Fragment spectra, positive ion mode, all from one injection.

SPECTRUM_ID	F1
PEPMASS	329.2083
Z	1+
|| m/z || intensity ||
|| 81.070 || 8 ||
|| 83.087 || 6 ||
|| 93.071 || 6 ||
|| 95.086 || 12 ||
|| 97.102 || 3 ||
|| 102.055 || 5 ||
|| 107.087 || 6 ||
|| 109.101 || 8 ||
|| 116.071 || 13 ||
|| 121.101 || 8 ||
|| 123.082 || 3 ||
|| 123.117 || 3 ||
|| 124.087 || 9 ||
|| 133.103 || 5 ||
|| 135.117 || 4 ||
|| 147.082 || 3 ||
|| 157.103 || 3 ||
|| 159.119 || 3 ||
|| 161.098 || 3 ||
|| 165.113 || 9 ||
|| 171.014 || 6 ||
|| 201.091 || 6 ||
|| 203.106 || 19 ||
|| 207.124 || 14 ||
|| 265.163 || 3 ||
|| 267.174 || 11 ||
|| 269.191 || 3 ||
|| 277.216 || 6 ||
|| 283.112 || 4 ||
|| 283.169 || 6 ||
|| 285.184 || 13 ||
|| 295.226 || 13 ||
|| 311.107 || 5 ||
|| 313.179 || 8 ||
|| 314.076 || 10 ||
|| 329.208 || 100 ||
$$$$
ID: Tentative composition C19H30NaO3+. This ion alone may not settle the call. tR 5.1 min.

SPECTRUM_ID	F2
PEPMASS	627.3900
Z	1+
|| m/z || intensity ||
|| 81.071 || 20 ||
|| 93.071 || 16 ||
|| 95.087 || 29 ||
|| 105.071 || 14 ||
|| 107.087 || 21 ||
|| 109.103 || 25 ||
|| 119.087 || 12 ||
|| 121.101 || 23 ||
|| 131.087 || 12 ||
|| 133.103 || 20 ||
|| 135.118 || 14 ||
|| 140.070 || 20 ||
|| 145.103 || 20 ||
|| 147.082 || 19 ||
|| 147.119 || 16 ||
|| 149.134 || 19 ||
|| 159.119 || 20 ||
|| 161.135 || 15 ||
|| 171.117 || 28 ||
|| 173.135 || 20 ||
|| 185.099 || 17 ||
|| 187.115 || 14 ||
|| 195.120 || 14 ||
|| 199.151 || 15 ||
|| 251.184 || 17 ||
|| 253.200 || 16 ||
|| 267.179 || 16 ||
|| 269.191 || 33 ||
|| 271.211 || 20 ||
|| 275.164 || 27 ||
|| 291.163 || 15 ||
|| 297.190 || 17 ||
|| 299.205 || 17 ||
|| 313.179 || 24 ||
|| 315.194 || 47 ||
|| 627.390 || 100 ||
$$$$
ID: Fragments with one fitting formula: 171.117 C13H15+. tR 5.1 min.

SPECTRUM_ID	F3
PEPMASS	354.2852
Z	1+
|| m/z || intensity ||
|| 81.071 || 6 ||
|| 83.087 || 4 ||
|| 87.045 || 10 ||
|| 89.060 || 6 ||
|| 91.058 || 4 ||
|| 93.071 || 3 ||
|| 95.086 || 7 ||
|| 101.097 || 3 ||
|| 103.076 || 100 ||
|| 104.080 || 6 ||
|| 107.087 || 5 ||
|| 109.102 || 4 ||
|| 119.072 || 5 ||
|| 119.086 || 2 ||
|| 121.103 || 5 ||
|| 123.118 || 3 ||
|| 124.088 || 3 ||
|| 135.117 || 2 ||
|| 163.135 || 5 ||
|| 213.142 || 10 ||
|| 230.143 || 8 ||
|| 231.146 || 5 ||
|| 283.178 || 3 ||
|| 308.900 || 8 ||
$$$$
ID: Fragments with one fitting formula: 103.076 C5H11O2+, 95.086 C7H11+, 89.060 C4H9O2+, 87.045 C4H7O2+, 81.071 C6H9+. tR 4.9 min.

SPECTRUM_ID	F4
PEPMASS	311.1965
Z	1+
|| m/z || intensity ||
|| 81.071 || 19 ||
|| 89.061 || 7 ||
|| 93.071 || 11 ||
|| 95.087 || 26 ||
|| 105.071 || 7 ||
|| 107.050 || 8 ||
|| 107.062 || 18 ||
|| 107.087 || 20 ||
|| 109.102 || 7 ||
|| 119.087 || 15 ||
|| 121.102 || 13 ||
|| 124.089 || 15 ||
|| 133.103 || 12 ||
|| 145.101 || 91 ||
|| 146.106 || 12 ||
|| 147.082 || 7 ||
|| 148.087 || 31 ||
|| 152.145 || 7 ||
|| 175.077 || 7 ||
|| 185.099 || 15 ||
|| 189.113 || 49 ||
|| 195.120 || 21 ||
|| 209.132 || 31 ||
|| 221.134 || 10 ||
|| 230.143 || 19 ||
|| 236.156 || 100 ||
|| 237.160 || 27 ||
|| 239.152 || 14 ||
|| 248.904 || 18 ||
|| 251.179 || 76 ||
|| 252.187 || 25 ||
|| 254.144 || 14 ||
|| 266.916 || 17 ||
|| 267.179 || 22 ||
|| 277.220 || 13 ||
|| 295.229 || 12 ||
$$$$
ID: Fragments with one fitting formula: 148.087 C8H10N3+, 145.101 C11H13+, 93.071 C7H9+, 89.061 C4H9O2+. tR 4.4 min.

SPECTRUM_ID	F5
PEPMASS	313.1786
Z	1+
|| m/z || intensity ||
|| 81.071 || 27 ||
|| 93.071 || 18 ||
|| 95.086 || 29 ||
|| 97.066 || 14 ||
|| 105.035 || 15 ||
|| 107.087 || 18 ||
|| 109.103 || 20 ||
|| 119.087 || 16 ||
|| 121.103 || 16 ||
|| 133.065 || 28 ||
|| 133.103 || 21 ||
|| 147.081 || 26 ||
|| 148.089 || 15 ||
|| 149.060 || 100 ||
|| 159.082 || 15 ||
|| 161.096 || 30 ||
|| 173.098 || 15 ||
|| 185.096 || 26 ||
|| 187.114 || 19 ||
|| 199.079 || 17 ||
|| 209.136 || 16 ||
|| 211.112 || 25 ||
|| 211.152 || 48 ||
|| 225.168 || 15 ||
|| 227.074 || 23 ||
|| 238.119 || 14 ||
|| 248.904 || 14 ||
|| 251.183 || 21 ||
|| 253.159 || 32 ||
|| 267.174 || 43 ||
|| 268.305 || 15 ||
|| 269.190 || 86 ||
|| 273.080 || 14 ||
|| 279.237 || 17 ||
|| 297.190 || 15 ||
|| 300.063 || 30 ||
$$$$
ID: Precursor loses CO2 to 269.190, CH2O2 to 267.174, C2H4O2 to 253.159. Fragments with one fitting formula: 95.086 C7H11+, 81.071 C6H9+. tR 4.5 min.

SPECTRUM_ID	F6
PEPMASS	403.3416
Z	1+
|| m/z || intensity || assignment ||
|| 79.055 || 11 || C6H7+ ||
|| 81.070 || 63 || C6H9+ ||
|| 83.086 || 27 || C6H11+ ||
|| 85.065 || 9 || C5H9O+ ||
|| 93.070 || 20 || C7H9+ ||
|| 95.086 || 79 || C7H11+ ||
|| 97.102 || 16 || C7H13+ ||
|| 105.070 || 13 || C8H9+ ||
|| 107.086 || 24 || C8H11+ ||
|| 109.102 || 38 || C8H13+ ||
|| 113.097 || 8 || C7H13O+ ||
|| 119.086 || 11 || C9H11+ ||
|| 121.101 || 35 ||  ||
|| 123.117 || 19 || C9H15+ ||
|| 127.112 || 24 || C8H15O+ ||
|| 133.101 || 13 || C10H13+ ||
|| 135.117 || 25 || C10H15+ ||
|| 137.132 || 21 || C10H17+ ||
|| 141.127 || 12 || C9H17O+ ||
|| 145.101 || 9 || C11H13+ ||
|| 147.117 || 19 || C11H15+ ||
|| 149.133 || 12 || C11H17+ ||
|| 151.150 || 8 ||  ||
|| 155.143 || 9 || C10H19O+ ||
|| 161.132 || 12 || C12H17+ ||
|| 163.148 || 12 || C12H19+ ||
|| 175.150 || 7 ||  ||
|| 177.164 || 7 || C13H21+ ||
|| 191.180 || 12 || C14H23+ ||
|| 201.148 || 20 || C11H21O3+ ||
|| 215.163 || 18 ||  ||
|| 313.288 || 9 || C23H37+ loss of H10O5 ||
|| 331.300 || 36 || C23H39O+ loss of H8O4 ||
|| 332.303 || 9 ||  ||
|| 349.310 || 100 || C23H41O2+ loss of 3 H2O ||
|| 350.313 || 31 ||  ||
$$$$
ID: C23H47O5+; most likely C23H46O5 as [M+H]+. No structure assigned. Confidence 0.80. tR 4.7 min.

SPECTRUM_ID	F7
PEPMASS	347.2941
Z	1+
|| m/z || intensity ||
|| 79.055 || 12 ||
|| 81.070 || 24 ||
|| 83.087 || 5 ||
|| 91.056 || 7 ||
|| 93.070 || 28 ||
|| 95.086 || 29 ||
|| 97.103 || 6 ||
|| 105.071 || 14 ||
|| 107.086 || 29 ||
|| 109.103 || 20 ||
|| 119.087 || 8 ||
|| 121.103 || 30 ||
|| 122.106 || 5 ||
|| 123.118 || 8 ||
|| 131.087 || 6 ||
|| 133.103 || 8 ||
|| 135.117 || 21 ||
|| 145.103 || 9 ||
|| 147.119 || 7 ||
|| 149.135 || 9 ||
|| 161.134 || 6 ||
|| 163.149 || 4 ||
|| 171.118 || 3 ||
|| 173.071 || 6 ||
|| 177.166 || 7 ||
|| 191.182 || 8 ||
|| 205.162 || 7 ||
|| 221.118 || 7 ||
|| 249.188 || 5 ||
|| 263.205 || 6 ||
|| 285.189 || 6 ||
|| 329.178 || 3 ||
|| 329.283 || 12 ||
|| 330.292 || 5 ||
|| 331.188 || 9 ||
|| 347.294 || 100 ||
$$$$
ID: Ion formula C23H39O2+; adduct and structure open. This ion alone may not settle the call. tR 4.5 min.

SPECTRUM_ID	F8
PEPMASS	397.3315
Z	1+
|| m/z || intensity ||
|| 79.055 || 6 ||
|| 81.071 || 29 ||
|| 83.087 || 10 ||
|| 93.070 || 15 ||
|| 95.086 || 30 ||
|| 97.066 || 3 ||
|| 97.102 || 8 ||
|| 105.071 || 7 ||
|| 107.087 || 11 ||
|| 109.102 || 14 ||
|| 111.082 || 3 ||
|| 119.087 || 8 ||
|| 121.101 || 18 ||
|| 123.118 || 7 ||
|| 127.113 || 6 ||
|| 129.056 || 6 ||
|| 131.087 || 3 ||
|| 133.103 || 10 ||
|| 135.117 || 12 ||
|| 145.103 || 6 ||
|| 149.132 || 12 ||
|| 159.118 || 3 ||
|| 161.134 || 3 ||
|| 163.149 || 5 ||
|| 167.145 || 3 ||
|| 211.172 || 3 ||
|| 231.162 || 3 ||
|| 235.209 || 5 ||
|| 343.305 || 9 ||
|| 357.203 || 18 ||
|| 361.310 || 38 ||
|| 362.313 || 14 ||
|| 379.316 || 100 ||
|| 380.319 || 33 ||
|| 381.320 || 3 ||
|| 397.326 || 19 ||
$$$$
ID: Ion formula C24H45O4+; adduct and structure open. tR 4.7 min.

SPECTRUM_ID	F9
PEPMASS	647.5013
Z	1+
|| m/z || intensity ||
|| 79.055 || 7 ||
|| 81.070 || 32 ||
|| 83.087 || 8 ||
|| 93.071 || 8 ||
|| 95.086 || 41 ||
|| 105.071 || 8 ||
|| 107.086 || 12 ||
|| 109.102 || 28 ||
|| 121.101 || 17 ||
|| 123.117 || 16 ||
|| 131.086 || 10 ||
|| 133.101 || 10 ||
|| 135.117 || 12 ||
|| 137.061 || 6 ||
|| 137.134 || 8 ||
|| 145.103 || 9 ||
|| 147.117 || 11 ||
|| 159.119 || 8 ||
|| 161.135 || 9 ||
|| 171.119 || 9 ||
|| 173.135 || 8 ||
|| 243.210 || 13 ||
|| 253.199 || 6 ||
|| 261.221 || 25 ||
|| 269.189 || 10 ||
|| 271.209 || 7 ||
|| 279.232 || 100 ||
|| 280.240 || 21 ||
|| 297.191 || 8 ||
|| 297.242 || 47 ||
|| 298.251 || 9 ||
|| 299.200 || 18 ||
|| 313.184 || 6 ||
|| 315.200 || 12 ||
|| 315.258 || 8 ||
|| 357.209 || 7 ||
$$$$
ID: Tentative formulas, best first: C38H67N2O6+ (score 0.10, explains 97%); C43H67O4+ (score 0.10, explains 93%). Fragments with one fitting formula: 147.117 C11H15+, 135.117 C10H15+, 133.101 C10H13+, 131.086 C10H11+, 123.117 C9H15+, 109.102 C8H13+, 107.086 C8H11+, 95.086 C7H11+, 81.070 C6H9+. tR 4.9 min.

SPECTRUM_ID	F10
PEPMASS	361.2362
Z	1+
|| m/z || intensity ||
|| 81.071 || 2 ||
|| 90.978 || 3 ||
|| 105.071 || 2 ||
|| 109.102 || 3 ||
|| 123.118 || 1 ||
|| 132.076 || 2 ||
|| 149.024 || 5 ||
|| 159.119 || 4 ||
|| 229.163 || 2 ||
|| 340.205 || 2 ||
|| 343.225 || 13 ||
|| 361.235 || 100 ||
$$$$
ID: Tentative composition C20H34NaO4+. This ion alone may not settle the call. tR 4.5 min.

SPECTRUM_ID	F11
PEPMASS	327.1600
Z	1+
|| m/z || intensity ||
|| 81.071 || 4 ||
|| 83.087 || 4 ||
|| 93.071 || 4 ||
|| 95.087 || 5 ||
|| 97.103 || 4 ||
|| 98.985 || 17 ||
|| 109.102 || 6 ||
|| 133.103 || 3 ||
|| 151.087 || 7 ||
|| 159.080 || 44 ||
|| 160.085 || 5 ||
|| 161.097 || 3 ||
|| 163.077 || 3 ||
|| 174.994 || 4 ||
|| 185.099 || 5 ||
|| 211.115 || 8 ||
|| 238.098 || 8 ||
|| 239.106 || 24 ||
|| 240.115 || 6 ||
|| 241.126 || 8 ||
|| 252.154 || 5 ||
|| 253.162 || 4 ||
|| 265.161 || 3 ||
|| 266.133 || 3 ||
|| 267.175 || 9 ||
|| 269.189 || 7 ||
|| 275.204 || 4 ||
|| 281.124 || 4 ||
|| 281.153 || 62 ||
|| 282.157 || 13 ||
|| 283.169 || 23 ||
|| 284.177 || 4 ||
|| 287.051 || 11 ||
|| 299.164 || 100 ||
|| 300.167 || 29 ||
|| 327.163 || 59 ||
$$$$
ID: Tentative formulas, best first: C20H23O4+ (score 0.88, explains 54%). Assuming C20H23O4+: fragment formulas: 299.164 C19H23O3+, 283.169 C19H23O2+, 281.153 C19H21O2+, 239.106 C16H15O2+, 159.080 C11H11O+, 109.102 C8H13+, 81.071 C6H9+. tR 4.7 min.

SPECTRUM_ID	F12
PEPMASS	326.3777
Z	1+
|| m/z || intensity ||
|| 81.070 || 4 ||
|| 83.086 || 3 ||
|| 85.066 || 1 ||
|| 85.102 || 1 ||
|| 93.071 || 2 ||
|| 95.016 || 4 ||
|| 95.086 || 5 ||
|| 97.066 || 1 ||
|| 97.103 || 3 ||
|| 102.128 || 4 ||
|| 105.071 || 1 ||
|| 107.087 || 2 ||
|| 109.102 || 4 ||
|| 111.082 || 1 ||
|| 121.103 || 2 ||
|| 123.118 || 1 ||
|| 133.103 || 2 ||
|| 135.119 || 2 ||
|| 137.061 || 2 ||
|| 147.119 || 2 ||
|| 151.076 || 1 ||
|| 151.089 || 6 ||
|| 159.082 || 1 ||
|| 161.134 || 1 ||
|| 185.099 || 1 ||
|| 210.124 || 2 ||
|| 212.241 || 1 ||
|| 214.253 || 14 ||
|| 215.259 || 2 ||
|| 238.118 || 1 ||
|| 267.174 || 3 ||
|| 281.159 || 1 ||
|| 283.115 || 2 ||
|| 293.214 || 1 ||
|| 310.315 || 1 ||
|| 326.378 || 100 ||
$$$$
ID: Ion formula C22H48N+; adduct and structure open. This scan alone may not settle the call. tR 5.1 min.

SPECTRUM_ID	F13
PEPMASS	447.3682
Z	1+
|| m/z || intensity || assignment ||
|| 79.055 || 14 || C6H7+ ||
|| 81.070 || 59 || C6H9+ ||
|| 83.086 || 18 || C6H11+ ||
|| 85.102 || 13 || C6H13+ ||
|| 93.070 || 28 || C7H9+ ||
|| 95.086 || 71 || C7H11+ ||
|| 97.065 || 9 || C6H9O+ ||
|| 97.103 || 11 ||  ||
|| 105.070 || 17 || C8H9+ ||
|| 107.086 || 30 || C8H11+ ||
|| 109.101 || 29 || C8H13+ ||
|| 119.086 || 24 || C9H11+ ||
|| 120.090 || 8 ||  ||
|| 121.101 || 36 ||  ||
|| 123.117 || 14 || C9H15+ ||
|| 131.087 || 11 ||  ||
|| 133.101 || 14 || C10H13+ ||
|| 135.081 || 10 || C9H11O+ ||
|| 135.117 || 39 || C10H15+ ||
|| 137.132 || 9 || C10H17+ ||
|| 145.101 || 10 || C11H13+ ||
|| 147.119 || 10 ||  ||
|| 149.134 || 16 ||  ||
|| 153.129 || 11 ||  ||
|| 155.143 || 13 || C10H19O+ ||
|| 159.119 || 8 ||  ||
|| 173.132 || 8 || C13H17+ ||
|| 217.146 || 15 ||  ||
|| 221.190 || 12 || C15H25O+ ||
|| 231.159 || 9 || C12H23O4+ ||
|| 357.315 || 17 || C25H41O+ loss of H10O5 ||
|| 375.325 || 100 || C25H43O2+ loss of H8O4 ||
|| 376.329 || 35 ||  ||
|| 393.336 || 73 || C25H45O3+ loss of 3 H2O ||
|| 394.339 || 27 ||  ||
|| 405.239 || 15 ||  ||
$$$$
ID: C25H51O6+; most likely C25H50O6 as [M+H]+. No structure assigned. Confidence 0.87. tR 4.9 min.

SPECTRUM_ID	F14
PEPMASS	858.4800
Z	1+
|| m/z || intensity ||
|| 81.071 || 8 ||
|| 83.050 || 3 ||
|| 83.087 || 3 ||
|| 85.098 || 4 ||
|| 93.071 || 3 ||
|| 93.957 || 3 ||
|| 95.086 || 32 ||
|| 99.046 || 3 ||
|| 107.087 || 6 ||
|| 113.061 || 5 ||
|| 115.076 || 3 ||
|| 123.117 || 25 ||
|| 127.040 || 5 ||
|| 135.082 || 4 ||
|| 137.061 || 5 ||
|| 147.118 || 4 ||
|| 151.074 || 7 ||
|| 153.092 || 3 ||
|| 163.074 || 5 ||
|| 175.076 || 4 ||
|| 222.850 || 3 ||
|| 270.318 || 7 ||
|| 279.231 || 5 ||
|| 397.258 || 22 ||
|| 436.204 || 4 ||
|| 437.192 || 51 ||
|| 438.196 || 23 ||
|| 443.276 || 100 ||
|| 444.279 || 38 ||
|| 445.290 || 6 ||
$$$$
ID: Fragments with one fitting formula: 137.061 C8H9O2+, 123.117 C9H15+, 113.061 C6H9O2+, 107.087 C8H11+, 95.086 C7H11+. tR 5.0 min.

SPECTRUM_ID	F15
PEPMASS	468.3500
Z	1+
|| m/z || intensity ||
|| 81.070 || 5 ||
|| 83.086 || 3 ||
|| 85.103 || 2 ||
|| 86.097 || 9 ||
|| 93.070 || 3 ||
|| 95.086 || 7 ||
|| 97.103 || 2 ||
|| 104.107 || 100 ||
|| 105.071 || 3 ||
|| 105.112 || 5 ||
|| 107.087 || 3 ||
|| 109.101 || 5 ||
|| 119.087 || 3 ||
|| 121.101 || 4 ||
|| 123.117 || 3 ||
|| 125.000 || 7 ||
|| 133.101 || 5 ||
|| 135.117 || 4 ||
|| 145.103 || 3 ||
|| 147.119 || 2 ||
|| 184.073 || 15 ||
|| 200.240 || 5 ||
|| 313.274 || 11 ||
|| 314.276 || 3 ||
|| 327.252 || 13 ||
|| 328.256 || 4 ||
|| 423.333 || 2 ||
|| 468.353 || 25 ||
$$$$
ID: Fragments with one fitting formula: 109.101 C8H13+, 104.107 C5H14NO+, 95.086 C7H11+, 86.097 C5H12N+, 81.070 C6H9+. tR 5.1 min.

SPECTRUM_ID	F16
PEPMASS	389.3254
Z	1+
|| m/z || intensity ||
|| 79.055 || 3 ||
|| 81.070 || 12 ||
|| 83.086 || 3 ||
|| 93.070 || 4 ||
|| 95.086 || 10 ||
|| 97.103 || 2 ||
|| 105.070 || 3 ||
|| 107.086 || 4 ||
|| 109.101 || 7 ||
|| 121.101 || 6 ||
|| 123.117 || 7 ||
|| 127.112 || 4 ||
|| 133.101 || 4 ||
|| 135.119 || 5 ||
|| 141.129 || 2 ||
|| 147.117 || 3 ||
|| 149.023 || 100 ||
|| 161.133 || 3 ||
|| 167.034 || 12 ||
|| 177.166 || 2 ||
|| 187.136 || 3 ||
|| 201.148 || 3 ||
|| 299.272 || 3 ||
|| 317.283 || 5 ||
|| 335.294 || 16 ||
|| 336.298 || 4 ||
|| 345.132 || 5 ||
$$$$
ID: Precursor loses 3 H2O to 335.294. Fragments with one fitting formula: 123.117 C9H15+, 109.101 C8H13+, 95.086 C7H11+, 81.070 C6H9+. tR 4.4 min.

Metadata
Species named by the depositors: Homo sapiens
Instrument: Q Exactive
Preparation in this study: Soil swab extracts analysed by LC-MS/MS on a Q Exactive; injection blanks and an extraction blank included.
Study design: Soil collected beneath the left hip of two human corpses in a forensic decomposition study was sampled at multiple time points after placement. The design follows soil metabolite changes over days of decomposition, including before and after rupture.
Run details: health: post rupture; time: 8 days since placement; treatment: corpse decomposition; material: soil beneath corpse left hip; setting: pine forest
Title: Soil from Forensics Body Decomposition Project
Keywords: Corpse, Swab, Decomposition
Accession: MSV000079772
